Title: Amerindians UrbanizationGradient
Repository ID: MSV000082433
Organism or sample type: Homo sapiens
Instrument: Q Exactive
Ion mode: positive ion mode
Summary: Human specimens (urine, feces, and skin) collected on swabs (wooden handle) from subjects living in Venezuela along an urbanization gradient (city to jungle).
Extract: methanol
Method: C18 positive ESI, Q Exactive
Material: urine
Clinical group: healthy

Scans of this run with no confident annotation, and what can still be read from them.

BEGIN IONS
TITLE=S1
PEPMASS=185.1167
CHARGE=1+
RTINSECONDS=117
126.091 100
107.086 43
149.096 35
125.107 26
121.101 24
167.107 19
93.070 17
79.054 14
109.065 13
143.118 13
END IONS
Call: Likely formula C10H16O3 ([M+H]+, ion C10H17O3+).
Assigned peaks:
  79.054: C6H7+ (C4H10O3 lost)
  93.070: C7H9+ (C3H8O3 lost)
  107.086: C8H11+ (C2H6O3 lost)
  109.065: C7H9O+ (C3H8O2 lost)
  121.101: C9H13+ (CH2O2 + H2O lost)
  149.096: C10H13O+ (2 H2O lost)
  167.107: C10H15O2+ (H2O lost)

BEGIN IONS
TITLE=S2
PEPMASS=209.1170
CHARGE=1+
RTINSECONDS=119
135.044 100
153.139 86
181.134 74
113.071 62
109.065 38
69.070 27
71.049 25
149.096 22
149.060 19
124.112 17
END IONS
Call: Tentative composition C12H17O3+.
Assigned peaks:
  69.070: C5H9+ (C7H8O3 lost)
  71.049: C4H7O+ (C8H10O2 lost)
  109.065: C7H9O+ (C5H8O2 lost)
  135.044: C8H7O2+ (C4H10O lost)
  149.060: C9H9O2+ (C3H8O lost)
  149.096: C10H13O+ (C2H4O2 lost)

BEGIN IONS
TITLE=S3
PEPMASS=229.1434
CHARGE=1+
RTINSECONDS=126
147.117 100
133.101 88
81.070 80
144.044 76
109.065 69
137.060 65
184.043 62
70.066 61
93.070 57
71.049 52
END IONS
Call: Low-mass fragments fit 109.065 C7H9O+, 93.070 C7H9+, 81.070 C6H9+, 71.049 C4H7O+, 70.066 C4H8N+. No formula scored well. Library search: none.

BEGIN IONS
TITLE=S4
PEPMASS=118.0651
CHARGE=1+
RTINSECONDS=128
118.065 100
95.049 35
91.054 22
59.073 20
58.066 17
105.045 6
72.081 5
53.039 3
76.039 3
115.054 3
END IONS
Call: Composition C8H8N+; not identified further.

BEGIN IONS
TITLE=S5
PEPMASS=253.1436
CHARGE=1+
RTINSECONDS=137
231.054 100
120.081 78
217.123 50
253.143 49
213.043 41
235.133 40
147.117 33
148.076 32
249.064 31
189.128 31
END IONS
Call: Precursor loses H2O to 235.133, 2 H2O to 217.123, CH2O2 + H2O to 189.128. Low-mass fragments fit 147.117 C11H15+, 120.081 C8H10N+. No formula scored well. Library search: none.

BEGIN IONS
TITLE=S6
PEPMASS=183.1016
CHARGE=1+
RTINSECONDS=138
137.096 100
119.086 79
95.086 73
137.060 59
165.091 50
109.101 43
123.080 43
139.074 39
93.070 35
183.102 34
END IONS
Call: Likely formula C10H14O3 ([M+H]+, ion C10H15O3+). A better scan would help confirm this.
Assigned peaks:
  93.070: C7H9+ (C3H6O3 lost)
  95.086: C7H11+ (C3H4O3 lost)
  109.101: C8H13+ (C2H2O3 lost)
  119.086: C9H11+ (CH2O2 + H2O lost)
  123.080: C8H11O+ (C2H4O2 lost)
  137.060: C8H9O2+ (C2H6O lost)
  137.096: C9H13O+ (CH2O2 lost)
  165.091: C10H13O2+ (H2O lost)
  183.102: C10H15O3+ precursor

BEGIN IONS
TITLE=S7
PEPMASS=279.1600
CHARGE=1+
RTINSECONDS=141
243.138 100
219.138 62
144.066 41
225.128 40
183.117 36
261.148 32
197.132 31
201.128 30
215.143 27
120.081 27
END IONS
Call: Precursor loses 2 H2O to 243.138, 3 H2O to 225.128, C2H4O2 to 219.138, CH2O2 + H2O to 215.143. Low-mass fragments fit 120.081 C8H10N+. No formula scored well. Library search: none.

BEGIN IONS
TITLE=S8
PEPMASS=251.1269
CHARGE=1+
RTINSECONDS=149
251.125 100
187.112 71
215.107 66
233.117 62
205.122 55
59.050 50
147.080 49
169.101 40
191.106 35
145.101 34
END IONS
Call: Precursor loses H2O to 233.117, 2 H2O to 215.107, CH2O2 to 205.122, CH2O2 + H2O to 187.112. Low-mass fragments fit 145.101 C11H13+, 59.050 C3H7O+. No formula scored well. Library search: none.

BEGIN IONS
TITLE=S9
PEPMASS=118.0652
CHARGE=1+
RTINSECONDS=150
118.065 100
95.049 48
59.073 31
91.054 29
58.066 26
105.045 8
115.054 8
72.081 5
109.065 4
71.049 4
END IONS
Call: Composition C8H8N+; not identified further.

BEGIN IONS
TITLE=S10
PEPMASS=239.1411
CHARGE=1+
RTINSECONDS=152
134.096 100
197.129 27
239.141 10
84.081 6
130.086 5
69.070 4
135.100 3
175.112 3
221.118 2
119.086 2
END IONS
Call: Low-mass fragments fit 84.081 C5H10N+. No formula scored well. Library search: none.

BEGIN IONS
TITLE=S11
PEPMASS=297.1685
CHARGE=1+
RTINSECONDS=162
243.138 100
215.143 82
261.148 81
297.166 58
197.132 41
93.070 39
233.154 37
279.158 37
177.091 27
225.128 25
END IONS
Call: Precursor loses H2O to 279.158, 2 H2O to 261.148, 3 H2O to 243.138, CH2O2 + H2O to 233.154. Candidate ion formulas, none certain: C16H25O5+ (91% of fragment height). If C16H25O5+: assigned ions: 279.158 C16H23O4+, 261.148 C16H21O3+, 243.138 C16H19O2+, 233.154 C15H21O2+, 225.128 C16H17O+, 215.143 C15H19O+, 197.132 C15H17+, 177.091 C11H13O2+, 93.070 C7H9+. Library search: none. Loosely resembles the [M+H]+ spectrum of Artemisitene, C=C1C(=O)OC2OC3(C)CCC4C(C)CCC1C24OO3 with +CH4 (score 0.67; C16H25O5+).

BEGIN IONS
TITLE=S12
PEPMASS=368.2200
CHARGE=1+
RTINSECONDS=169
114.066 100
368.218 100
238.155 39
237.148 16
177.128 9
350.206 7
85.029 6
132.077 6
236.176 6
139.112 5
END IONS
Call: Low-mass fragments fit 114.066 C4H8N3O+, 85.029 C4H5O2+. No formula scored well. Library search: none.

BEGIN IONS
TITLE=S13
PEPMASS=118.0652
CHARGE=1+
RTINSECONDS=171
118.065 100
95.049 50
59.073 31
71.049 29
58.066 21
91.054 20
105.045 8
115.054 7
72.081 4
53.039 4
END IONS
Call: Composition C8H8N+; not identified further.

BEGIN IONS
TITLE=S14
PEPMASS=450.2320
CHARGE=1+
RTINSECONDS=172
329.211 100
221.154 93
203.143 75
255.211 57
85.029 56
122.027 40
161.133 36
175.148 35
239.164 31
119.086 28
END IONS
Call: Tentative composition C20H36NO10+. A better scan would help confirm this.
Assigned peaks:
  85.029: C4H5O2+
  119.086: C9H11+
  161.133: C12H17+
  175.148: C13H19+
  203.143: C14H19O+
  221.154: C14H21O2+
  239.164: C14H23O3+
  255.211: C19H27+ (CH9NO10 lost)

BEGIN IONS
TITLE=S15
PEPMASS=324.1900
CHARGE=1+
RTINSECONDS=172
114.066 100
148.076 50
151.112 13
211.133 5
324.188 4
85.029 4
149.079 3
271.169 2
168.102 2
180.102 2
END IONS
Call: Low-mass fragments fit 151.112 C10H15O+, 114.066 C4H8N3O+. Candidate ion formulas, none certain: C16H26N3O4+ (94% of fragment height). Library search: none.

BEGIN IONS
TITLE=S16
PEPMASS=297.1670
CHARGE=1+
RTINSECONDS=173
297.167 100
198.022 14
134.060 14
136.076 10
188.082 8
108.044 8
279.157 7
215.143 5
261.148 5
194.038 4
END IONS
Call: Composition C14H26NaO5+; not identified further. This ion alone may not settle the call.

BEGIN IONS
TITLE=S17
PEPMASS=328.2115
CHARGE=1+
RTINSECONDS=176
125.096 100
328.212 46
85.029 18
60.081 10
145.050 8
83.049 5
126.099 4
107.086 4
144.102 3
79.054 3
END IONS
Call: Tentative composition C17H30NO5+.
Assigned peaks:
  60.081: C3H10N+
  83.049: C5H7O+
  85.029: C4H5O2+
  125.096: C8H13O+
  145.050: C6H9O4+ (C11H21NO lost)
  328.212: C17H30NO5+ precursor

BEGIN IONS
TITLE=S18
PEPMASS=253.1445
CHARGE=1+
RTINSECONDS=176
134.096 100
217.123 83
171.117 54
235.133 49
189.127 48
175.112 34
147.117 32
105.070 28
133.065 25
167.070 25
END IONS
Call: Likely formula C14H20O4 ([M+H]+, ion C14H21O4+).
Assigned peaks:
  105.070: C8H9+ (C6H12O4 lost)
  133.065: C9H9O+ (C5H12O3 lost)
  147.117: C11H15+ (C3H6O4 lost)
  167.070: C9H11O3+ (C5H10O lost)
  171.117: C13H15+ (CH6O4 lost)
  175.112: C12H15O+ (C2H6O3 lost)
  189.127: C13H17O+ (CH2O2 + H2O lost)
  217.123: C14H17O2+ (2 H2O lost)
  235.133: C14H19O3+ (H2O lost)

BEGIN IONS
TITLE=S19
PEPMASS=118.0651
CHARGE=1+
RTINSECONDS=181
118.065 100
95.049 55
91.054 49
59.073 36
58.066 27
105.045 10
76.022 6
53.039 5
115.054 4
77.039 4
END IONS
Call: Composition C8H8N+; not identified further.

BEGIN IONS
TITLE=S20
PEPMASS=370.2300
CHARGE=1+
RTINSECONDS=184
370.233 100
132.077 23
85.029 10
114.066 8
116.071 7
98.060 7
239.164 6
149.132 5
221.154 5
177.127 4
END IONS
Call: Low-mass fragments fit 149.132 C11H17+, 116.071 C5H10NO2+, 98.060 C5H8NO+, 85.029 C4H5O2+. No formula scored well. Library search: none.

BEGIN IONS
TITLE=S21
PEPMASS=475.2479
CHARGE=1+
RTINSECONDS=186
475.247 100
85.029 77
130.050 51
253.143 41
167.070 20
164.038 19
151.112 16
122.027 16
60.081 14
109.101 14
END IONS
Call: Likely formula C22H38N2O7S ([M+H]+, ion C22H39N2O7S+).
Candidates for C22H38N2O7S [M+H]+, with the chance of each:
  CCCCCC=CC(CC(=O)OC(CC(=O)[O-])C[N+](C)(C)C)SCC(NC(C)=O)C(=O)O (in silico) 11%
  CCCCCC=CC(CC(=O)OC(CCC(=O)[O-])[N+](C)(C)C)SCC(NC(C)=O)C(=O)O (in silico) 5%
  something else 84%
Assigned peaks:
  60.081: C3H10N+
  85.029: C4H5O2+
  109.101: C8H13+
  122.027: C3H8NO2S+
  130.050: C5H8NO3+
  151.112: C10H15O+
  164.038: C5H10NO3S+
  167.070: C9H11O3+
  253.143: C14H21O4+
  475.247: C22H39N2O7S+ precursor

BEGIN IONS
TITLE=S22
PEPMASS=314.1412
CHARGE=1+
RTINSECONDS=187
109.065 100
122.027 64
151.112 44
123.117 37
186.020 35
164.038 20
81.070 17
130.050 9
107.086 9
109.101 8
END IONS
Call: Likely formula C15H23NO4S ([M+H]+, ion C15H24NO4S+).
Assigned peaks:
  81.070: C6H9+
  107.086: C8H11+
  109.065: C7H9O+
  109.101: C8H13+
  122.027: C3H8NO2S+ (C12H16O2 lost)
  123.117: C9H15+ (C6H9NO4S lost)
  130.050: C5H8NO3+ (C10H16OS lost)
  151.112: C10H15O+ (C5H9NO3S lost)
  164.038: C5H10NO3S+ (C10H14O lost)

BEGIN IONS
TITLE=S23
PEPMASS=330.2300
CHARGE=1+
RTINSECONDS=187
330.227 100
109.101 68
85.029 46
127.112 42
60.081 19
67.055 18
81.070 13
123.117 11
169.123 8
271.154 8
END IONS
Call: Low-mass fragments fit 127.112 C8H15O+, 123.117 C9H15+, 109.101 C8H13+, 85.029 C4H5O2+, 81.070 C6H9+, 67.055 C5H7+, 60.081 C3H10N+. Candidate ion formulas, none certain: C16H33N3O2P+ (92% of fragment height). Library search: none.

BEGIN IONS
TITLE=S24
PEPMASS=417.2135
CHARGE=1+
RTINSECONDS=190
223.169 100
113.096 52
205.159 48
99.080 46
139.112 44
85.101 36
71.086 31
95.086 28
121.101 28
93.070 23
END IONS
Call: Likely formula C20H32O9 ([M+H]+, ion C20H33O9+).
Assigned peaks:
  71.086: C5H11+
  85.101: C6H13+
  93.070: C7H9+
  95.086: C7H11+
  99.080: C6H11O+
  113.096: C7H13O+
  121.101: C9H13+
  139.112: C9H15O+
  205.159: C14H21O+
  223.169: C14H23O2+ (C6H10O7 lost)

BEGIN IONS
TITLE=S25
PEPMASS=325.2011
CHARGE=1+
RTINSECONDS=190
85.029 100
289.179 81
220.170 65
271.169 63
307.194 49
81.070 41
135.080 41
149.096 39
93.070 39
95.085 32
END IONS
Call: Precursor loses 3 H2O to 271.169. Low-mass fragments fit 95.085 C7H11+, 93.070 C7H9+, 85.029 C4H5O2+, 81.070 C6H9+. No formula scored well. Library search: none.

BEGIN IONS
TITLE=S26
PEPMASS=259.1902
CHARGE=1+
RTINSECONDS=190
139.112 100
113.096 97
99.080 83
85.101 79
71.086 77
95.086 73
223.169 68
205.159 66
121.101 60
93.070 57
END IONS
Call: A weak lead: FA 14:1;O2, C14H26O4, [M+H]+.
Assigned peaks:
  71.086: C5H11+ (C9H16O4 lost)
  85.101: C6H13+ (C8H14O4 lost)
  93.070: C7H9+ (C7H18O4 lost)
  95.086: C7H11+ (C7H16O4 lost)
  99.080: C6H11O+ (C8H16O3 lost)
  113.096: C7H13O+ (C7H14O3 lost)
  121.101: C9H13+ (C5H14O4 lost)
  139.112: C9H15O+ (C5H12O3 lost)
  205.159: C14H21O+ (3 H2O lost)
  223.169: C14H23O2+ (2 H2O lost)

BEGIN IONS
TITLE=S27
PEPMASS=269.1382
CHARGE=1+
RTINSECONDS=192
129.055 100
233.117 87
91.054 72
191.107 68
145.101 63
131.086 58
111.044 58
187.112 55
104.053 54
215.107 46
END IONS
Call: Likely formula C14H20O5 ([M+H]+, ion C14H21O5+).
Assigned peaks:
  91.054: C7H7+ (C7H14O5 lost)
  111.044: C6H7O2+ (C8H14O3 lost)
  129.055: C6H9O3+ (C8H12O2 lost)
  131.086: C10H11+ (C4H10O5 lost)
  145.101: C11H13+ (C3H8O5 lost)
  187.112: C13H15O+ (CH6O4 lost)
  191.107: C12H15O2+ (C2H6O3 lost)
  215.107: C14H15O2+ (3 H2O lost)
  233.117: C14H17O3+ (2 H2O lost)

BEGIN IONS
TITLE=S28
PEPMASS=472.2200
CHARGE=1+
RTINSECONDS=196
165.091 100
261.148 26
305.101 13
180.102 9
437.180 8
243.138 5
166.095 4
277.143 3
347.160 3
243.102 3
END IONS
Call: Tentatively alpha-CEHC glucuronide, Cc1c(C)c2c(c(C)c1OC1OC(C(=O)O)C(O)C(O)C1O)CCC(C)(CCC(=O)O)O2 or a related isomer (C22H30O10, [M+NH4]+). Class: Organooxygen compounds.
Candidates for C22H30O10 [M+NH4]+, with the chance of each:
  alpha-CEHC glucuronide, Cc1c(C)c2c(c(C)c1OC1OC(C(=O)O)C(O)C(O)C1O)CCC(C)(CCC(=O)O)O2 13%
  something else 87%
Assigned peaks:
  165.091: C10H13O2+
  180.102: C10H14NO2+
  243.138: C16H19O2+
  261.148: C16H21O3+
  437.180: C22H29O9+ (H2O + NH3 lost)

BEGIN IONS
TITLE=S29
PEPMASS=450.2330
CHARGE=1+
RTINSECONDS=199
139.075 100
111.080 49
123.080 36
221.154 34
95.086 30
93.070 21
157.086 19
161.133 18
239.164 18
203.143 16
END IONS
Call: Likely formula C20H32O10 ([M+NH4]+, ion C20H36NO10+).
Assigned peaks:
  93.070: C7H9+
  95.086: C7H11+
  111.080: C7H11O+
  123.080: C8H11O+
  139.075: C8H11O2+
  157.086: C8H13O3+
  161.133: C12H17+
  203.143: C14H19O+
  221.154: C14H21O2+
  239.164: C14H23O3+

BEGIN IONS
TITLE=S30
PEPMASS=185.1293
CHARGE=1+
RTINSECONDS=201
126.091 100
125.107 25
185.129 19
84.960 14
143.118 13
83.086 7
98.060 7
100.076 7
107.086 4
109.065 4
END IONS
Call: Likely formula C9H16N2O2 ([M+H]+, ion C9H17N2O2+).
Candidates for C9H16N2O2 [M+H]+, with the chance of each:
  N-[3-(2-oxopyrrolidin-1-yl)propyl]acetamide, CC(=O)NCCCN1CCCC1=O 35%
  something else 65%
Assigned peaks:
  83.086: C6H11+ (C3H6N2O2 lost)
  98.060: C5H8NO+ (C4H9NO lost)
  100.076: C5H10NO+ (C4H7NO lost)
  125.107: C7H13N2+ (C2H4O2 lost)
  126.091: C7H12NO+ (C2H5NO lost)
  143.118: C7H15N2O+ (C2H2O lost)
  185.129: C9H17N2O2+ precursor

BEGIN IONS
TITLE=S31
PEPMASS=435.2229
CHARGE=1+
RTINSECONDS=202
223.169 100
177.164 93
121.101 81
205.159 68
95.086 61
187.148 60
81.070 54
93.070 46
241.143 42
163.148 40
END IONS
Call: Tentative composition C20H35O10+. This ion alone may not settle the call.
Assigned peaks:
  81.070: C6H9+
  93.070: C7H9+
  95.086: C7H11+
  121.101: C9H13+
  163.148: C12H19+
  177.164: C13H21+
  187.148: C14H19+
  205.159: C14H21O+
  223.169: C14H23O2+
  241.143: C13H21O4+ (C7H14O6 lost)

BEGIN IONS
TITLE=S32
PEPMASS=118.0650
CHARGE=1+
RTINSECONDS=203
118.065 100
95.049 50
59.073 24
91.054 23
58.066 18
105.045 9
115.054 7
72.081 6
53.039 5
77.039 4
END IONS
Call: Composition C8H8N+; not identified further.

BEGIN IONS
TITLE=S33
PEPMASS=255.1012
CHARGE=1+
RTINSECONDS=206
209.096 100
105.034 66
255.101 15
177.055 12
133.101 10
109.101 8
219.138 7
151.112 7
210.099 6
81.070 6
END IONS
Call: Likely Ketoprofen, CC(C(=O)O)c1cccc(C(=O)c2ccccc2)c1 (C16H14O3, [M+H]+).
Candidates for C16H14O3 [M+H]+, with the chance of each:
  Ketoprofen, CC(C(=O)O)c1cccc(C(=O)c2ccccc2)c1 71%
  something else 29%
Assigned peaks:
  81.070: C6H9+ (C10H6O3 lost)
  105.034: C7H5O+ benzoyl
  177.055: C10H9O3+ (C6H6 lost)
  209.096: C15H13O+ (CH2O2 lost)
  255.101: C16H15O3+ precursor

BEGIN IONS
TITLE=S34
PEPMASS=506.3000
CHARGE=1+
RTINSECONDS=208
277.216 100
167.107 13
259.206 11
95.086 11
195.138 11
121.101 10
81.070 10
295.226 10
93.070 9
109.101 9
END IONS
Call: Low-mass fragments fit 121.101 C9H13+, 109.101 C8H13+, 95.086 C7H11+, 93.070 C7H9+, 81.070 C6H9+. No formula scored well. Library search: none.
